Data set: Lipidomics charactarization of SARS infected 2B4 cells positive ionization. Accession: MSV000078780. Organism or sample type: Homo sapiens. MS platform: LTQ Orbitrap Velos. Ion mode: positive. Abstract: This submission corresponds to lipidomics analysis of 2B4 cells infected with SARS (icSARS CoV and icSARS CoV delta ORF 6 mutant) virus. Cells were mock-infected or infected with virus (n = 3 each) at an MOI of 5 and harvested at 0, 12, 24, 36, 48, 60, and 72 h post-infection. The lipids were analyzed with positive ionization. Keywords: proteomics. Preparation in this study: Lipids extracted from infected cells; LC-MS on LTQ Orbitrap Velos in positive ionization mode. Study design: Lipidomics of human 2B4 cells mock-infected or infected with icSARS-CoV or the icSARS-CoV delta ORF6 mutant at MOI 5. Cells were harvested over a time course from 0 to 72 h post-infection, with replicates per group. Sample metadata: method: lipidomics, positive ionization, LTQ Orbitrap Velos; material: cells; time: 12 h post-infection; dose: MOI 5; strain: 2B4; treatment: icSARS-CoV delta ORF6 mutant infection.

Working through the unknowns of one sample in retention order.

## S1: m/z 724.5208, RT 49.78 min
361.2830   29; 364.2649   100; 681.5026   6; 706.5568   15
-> Ion formula probably C41H75NO7P+.

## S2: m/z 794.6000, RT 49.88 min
184.0352   84 C4H11NO5P+; 184.9142   3; 526.4394   4; 652.6160   3; 653.5827   100 C44H77O3+; 654.3242   4; 735.5729   20
-> Ion formula probably C46H85NO7P+.

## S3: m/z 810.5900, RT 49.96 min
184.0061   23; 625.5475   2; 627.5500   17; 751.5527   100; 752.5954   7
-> Ion formula probably C46H85NO8P+. A better scan would help confirm this.

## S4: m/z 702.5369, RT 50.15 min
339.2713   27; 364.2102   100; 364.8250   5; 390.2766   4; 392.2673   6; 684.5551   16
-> The ion is C39H77NO7P+. A better scan would help confirm this.

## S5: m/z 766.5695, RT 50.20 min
184.0221   44; 185.0053   4; 186.0175   3; 280.2981   2; 361.2612   7; 378.2663   100; 389.3057   42 C28H39N+•; 392.2753   4 C23H38NO4+; 406.3038   30 C21H45NO4P+; 526.3302   4; 611.5467   4; 625.5422   78; 707.5309   11 C42H76O6P+ (C2H5NO lost); 723.5152   2; 748.6074   19; 749.5172   3
-> Ion formula probably C44H81NO7P+. Likely class: Glycerophospholipids. Estimated probability 0.66.

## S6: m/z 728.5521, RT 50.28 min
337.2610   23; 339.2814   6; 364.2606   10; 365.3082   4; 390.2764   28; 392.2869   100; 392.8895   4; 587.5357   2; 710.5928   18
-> Ion formula probably C41H79NO7P+.

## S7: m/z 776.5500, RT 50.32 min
184.0218   19; 185.0384   4; 385.2802   36; 387.2915   4; 390.2666   10; 392.2877   100 C20H43NO4P+; 392.9261   4; 577.5615   2; 591.5696   5; 635.5710   6 C44H75O2+; 732.5768   4; 733.5302   6; 758.5914   17
-> Ion formula probably C45H79NO7P+. A better scan would help confirm this. Estimated probability 0.74.

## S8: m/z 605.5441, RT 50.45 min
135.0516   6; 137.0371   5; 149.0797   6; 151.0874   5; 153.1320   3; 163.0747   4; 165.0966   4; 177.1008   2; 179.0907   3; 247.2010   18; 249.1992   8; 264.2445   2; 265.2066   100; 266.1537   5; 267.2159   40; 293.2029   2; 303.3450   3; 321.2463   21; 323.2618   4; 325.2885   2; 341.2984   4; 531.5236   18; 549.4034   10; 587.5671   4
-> The ion is C39H73O4+. A better scan would help confirm this.

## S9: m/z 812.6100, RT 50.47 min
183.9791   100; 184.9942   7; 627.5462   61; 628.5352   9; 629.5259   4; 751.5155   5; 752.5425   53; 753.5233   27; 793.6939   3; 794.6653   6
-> Ion formula probably C46H87NO8P+.

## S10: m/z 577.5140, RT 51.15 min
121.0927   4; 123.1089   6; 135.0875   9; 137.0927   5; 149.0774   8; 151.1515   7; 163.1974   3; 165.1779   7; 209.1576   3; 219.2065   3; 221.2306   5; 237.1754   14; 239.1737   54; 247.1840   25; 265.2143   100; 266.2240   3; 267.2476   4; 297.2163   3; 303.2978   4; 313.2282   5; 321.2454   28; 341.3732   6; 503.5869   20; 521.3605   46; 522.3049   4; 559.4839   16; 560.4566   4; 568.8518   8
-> Ion formula probably C37H69O4+.

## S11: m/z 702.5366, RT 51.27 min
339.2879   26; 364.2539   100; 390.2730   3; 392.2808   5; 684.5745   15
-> The ion is C39H77NO7P+.

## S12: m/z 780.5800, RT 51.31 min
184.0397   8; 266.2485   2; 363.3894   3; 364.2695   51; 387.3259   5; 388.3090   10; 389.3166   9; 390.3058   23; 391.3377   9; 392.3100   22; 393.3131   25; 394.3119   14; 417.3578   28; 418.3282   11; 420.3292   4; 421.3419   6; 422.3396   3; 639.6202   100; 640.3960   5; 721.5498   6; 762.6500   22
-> Ion formula probably C45H83NO7P+. A better scan would help confirm this.

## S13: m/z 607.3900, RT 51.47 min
93.0692   2; 95.0848   22 C7H11+; 96.0882   5; 97.1005   11 C7H13+; 98.1039   4; 109.1003   14 C8H13+; 110.1036   4; 111.1159   7 C8H15+; 121.1002   8 C9H13+; 122.1035   2; 123.1159   8 C9H15+; 124.1193   2; 135.1157   9 C10H15+; 136.1192   3; 137.1310   3; 149.1312   3; 151.1468   2; 265.2502   5 C18H33O+; 266.2540   5; 383.1378   4; 439.1999   28 C26H32O4P+; 495.2617   100 C30H40O4P+; 551.3243   37 C34H48O4P+ (C4H8 lost); 607.3842   6 C38H56O4P+ (precursor)
-> Ion C38H56O4P+, likely [M+H]+ of C38H55O4P; structure open. Estimated probability 0.81.
Ranked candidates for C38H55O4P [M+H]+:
  15% CC(C)(C)c1ccc(OP(=O)(Oc2ccc(C(C)(C)C)cc2C(C)(C)C)Oc2ccc(C(C)(C)C)cc2C(C)(C)C)cc1 (in silico)
  6% (2-tert-butylphenyl) bis(2,4-ditert-butylphenyl) phosphate, CC(C)(C)c1ccc(OP(=O)(Oc2ccccc2C(C)(C)C)Oc2ccc(C(C)(C)C)cc2C(C)(C)C)c(C(C)(C)C)c1
  79% other

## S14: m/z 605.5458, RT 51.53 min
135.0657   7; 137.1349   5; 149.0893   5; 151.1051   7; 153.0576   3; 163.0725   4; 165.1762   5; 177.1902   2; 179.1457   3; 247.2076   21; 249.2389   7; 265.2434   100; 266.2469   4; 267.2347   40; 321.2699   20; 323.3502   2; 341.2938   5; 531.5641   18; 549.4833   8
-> Ion formula probably C39H73O4+. A better scan would help confirm this.

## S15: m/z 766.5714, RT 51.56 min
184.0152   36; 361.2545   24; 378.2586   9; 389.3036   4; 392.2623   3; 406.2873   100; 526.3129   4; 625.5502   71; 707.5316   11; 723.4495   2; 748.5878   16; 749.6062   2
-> Ion formula probably C44H81NO7P+. A better scan would help confirm this.

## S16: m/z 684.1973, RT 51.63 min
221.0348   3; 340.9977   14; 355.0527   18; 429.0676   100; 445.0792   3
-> Reads as siloxane background ion. A better scan would help confirm this. Estimated probability 0.93.

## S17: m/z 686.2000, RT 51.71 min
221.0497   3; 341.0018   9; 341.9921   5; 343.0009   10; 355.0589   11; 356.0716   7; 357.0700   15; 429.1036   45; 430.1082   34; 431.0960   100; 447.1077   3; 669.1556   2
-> Reads as siloxane background ion. A better scan would help confirm this. Estimated probability 0.83.

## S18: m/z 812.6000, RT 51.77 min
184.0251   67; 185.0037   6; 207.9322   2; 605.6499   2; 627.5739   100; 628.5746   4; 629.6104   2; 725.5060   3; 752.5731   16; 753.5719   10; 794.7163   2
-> Tentatively the lipid PC 38:4 (C46H84NO8P, [M+H]+). The selected precursor is its M+2 isotope peak. Estimated probability 0.60.

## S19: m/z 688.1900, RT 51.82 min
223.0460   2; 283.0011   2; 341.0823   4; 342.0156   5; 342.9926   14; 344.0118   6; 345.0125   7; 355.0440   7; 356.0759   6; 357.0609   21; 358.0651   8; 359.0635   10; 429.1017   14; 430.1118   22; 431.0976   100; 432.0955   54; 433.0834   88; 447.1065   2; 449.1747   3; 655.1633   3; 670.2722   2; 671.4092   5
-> Candidate ion formulas, none certain: C24H39N3O18P+, score 0.08.
